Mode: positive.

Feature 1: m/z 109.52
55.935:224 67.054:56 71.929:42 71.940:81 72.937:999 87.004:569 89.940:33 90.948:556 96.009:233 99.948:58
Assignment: Likely inorganic or metal-containing ion. RT 17.3 min.

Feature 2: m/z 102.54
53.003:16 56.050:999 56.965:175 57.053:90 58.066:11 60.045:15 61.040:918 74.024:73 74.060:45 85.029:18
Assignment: Not annotated. RT 17.3 min.

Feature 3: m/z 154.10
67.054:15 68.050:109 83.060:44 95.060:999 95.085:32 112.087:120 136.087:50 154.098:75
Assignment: Unknown. RT 17.3 min.

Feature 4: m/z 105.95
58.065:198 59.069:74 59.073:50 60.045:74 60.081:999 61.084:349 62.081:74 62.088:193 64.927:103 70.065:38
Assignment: No confident match or formula. RT 17.4 min.

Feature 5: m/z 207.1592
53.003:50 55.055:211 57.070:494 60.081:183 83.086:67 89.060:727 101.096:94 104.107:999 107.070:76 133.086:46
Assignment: By mass alone: 107.070 C4H11O3+, 101.096 C6H13O+, 89.060 C4H9O2+, 60.081 C3H10N+, 57.070 C4H9+. RT 17.4 min.

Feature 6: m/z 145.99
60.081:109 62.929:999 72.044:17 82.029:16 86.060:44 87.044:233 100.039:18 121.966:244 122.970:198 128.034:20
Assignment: Likely inorganic or metal-containing ion. RT 17.4 min.

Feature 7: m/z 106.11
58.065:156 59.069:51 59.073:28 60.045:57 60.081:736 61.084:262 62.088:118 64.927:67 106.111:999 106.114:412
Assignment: By mass alone: 60.081 C3H10N+. RT 17.4 min.

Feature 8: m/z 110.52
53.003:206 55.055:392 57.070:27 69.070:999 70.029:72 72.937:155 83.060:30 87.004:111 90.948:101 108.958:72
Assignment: Not annotated. RT 17.4 min.

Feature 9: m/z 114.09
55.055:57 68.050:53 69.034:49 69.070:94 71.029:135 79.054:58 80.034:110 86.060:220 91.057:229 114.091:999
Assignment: By mass alone: 86.060 C4H8NO+, 69.070 C5H9+, 69.034 C4H5O+, 68.050 C4H6N+, 55.055 C4H7+. RT 17.5 min.

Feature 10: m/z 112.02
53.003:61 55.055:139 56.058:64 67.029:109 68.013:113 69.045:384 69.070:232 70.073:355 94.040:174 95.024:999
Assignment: Unknown. RT 17.5 min.

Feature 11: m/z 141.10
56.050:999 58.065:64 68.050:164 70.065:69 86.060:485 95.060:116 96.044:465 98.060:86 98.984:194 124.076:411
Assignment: By mass alone: 95.060 C5H7N2+, 58.065 C3H8N+. RT 17.5 min.

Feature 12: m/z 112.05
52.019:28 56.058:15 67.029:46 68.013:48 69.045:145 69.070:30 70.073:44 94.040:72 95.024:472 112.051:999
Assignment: By mass alone: 95.024 C4H3N2O+, 94.040 C4H4N3+, 69.045 C3H5N2+, 68.013 C3H2NO+, 67.029 C3H3N2+, 52.019 C3H2N+. RT 17.5 min.

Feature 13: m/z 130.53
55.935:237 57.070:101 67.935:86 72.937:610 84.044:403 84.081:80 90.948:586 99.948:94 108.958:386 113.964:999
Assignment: Likely inorganic or metal-containing ion. RT 17.5 min.

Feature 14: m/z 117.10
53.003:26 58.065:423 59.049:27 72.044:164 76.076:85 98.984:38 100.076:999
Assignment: Unknown. RT 17.6 min.

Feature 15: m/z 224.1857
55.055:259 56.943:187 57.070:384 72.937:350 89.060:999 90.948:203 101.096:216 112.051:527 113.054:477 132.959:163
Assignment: Unassigned. RT 17.6 min.

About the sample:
Acquired on: Q Exactive
This injection: method: MS/MS fragmentation, positive mode; run type: standard; material: metabolite standard mixture 2 (amino acids, organic acids, sugars, lactones, carnitine, choline)
Dataset: Glasgow Polyomics Metabolite Standards (mainly amino acid, sugar, nucleotide, and TCA cycle metabolism) measured with pHILIC and HILIC gradients
Accession: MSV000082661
